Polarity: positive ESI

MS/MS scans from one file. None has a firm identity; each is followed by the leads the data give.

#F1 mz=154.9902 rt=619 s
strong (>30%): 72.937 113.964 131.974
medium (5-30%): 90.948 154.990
Reads as inorganic or metal-containing ion.

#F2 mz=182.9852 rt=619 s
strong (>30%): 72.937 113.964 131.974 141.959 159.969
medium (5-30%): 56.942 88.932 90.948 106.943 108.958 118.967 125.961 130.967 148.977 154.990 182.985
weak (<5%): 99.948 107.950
Reads as inorganic or metal-containing ion.

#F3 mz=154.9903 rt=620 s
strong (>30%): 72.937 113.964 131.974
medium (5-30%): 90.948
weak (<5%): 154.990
Reads as inorganic or metal-containing ion.

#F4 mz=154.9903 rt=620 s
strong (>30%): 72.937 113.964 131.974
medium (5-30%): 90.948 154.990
Reads as inorganic or metal-containing ion.

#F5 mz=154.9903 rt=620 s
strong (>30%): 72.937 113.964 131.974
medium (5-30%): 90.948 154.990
Reads as inorganic or metal-containing ion.

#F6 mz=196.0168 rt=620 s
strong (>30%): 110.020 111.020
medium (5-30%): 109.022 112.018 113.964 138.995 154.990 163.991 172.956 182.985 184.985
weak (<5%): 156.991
Reads as inorganic or metal-containing ion. A better scan would help confirm this.

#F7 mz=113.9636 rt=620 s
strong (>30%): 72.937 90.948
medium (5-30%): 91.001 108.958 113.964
Likely iron adduct ion: FeC2H4NO+.

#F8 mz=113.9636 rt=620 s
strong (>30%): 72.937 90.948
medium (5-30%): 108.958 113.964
Likely iron adduct ion: FeC2H4NO+.
